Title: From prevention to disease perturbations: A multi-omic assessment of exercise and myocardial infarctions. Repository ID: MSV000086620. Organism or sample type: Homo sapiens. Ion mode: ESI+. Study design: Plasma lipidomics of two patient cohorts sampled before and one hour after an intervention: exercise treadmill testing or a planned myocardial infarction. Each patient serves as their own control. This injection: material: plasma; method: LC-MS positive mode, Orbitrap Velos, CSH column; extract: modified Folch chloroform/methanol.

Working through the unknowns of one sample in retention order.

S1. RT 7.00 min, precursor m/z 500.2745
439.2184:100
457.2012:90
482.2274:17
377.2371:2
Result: Ion formula probably C28H34N7O2+. Some main peaks are unassigned, so the spectrum may be mixed.

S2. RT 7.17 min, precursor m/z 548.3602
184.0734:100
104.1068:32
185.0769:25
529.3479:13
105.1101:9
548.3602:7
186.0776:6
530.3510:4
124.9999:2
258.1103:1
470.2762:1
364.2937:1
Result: Tentatively the lipid LPC 20:3 (C28H52NO7P, [M+H]+). The selected precursor is its M+2 isotope peak. Estimated probability 0.59.

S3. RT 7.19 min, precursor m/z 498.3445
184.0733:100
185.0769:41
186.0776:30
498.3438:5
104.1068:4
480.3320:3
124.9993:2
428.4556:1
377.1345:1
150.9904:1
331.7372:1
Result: Ion formula probably C24H51NO7P+. The selected precursor is its M+2 isotope peak. Estimated probability 0.77.

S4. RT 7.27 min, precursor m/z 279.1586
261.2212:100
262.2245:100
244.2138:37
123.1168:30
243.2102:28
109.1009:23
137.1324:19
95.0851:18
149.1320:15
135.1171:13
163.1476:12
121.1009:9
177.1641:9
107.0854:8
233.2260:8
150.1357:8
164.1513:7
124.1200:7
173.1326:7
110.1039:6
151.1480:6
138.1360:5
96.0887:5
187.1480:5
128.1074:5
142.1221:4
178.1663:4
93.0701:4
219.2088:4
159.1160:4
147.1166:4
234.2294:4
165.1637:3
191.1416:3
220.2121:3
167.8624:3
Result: Likely formula C16H22O4 ([M+H]+, ion C16H23O4+).

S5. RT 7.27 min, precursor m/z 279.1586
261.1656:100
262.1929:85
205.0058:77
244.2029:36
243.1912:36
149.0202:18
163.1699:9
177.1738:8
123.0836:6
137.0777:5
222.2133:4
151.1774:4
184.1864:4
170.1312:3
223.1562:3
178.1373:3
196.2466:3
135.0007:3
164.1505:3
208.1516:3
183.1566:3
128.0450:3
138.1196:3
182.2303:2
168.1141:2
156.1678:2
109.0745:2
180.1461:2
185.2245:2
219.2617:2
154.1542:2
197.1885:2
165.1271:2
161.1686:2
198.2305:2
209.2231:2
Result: Composition C16H23O4+; not identified further. A better scan would help confirm this. Some main peaks are unassigned, so the spectrum may be mixed.

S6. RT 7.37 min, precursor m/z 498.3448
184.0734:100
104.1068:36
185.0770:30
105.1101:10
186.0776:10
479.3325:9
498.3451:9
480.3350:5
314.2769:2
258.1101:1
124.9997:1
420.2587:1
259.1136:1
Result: Composition C24H51NO7P+; not identified further. The selected precursor is its M+2 isotope peak. Estimated probability 0.93.

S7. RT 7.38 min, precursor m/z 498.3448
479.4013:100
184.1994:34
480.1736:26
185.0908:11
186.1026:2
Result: Composition C24H51NO7P+; not identified further. The selected precursor is its M+2 isotope peak.

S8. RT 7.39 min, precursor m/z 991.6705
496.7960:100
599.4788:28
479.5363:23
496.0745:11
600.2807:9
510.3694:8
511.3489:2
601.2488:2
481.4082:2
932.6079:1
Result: Composition C48H101N2O14P2+; not identified further. A better scan would help confirm this. Some main peaks are unassigned, so the spectrum may be mixed.

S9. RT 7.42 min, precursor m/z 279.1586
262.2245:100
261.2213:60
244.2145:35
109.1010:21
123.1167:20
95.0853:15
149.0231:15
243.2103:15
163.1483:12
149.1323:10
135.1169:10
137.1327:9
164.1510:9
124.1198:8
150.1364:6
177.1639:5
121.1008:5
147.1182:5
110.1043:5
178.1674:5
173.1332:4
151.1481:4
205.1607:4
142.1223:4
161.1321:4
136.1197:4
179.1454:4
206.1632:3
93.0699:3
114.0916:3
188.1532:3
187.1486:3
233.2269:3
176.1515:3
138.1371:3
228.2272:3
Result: Likely formula C16H22O4 ([M+H]+, ion C16H23O4+).

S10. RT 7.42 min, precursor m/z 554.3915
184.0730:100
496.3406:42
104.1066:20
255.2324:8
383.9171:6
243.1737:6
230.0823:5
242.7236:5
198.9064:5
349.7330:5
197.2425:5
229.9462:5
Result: Ion formula probably C26H57N3O7P+. Estimated probability 0.72.
Annotated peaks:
  m/z 104.1066 C5H14NO+
  m/z 184.0730 C5H15NO4P+
  m/z 243.1737 C17H23O+
  m/z 255.2324 C16H31O2+
  m/z 496.3406 C24H51NO7P+ loss of C2H6N2

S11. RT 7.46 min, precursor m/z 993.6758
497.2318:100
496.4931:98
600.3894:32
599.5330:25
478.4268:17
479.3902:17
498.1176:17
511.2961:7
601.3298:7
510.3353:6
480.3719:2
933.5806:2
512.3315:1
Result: Composition C48H101N2O14P2+; not identified further. The selected precursor is its M+2 isotope peak.

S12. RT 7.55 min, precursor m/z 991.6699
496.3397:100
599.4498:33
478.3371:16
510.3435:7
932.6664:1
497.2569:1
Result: Composition C48H101N2O14P2+; not identified further. A better scan would help confirm this. Estimated probability 0.97.
Annotated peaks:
  m/z 510.3435 C28H48NO7+

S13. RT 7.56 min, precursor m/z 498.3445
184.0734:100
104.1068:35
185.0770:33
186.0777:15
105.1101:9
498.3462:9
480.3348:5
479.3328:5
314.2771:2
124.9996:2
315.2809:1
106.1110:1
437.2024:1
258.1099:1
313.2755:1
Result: Ion formula probably C24H51NO7P+. The selected precursor is its M+2 isotope peak. Estimated probability 0.84.

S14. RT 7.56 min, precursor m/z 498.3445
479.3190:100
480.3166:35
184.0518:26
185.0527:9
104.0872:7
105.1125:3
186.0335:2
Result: Ion formula probably C24H51NO7P+. The selected precursor is its M+2 isotope peak.

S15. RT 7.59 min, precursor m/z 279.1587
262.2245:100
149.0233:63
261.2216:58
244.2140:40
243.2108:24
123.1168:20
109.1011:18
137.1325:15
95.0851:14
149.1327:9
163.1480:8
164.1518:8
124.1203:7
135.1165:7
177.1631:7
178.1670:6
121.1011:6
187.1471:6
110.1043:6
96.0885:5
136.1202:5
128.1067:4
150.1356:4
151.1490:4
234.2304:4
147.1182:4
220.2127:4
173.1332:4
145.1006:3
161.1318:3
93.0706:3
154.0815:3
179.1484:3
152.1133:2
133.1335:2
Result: Likely formula C16H22O4 ([M+H]+, ion C16H23O4+).
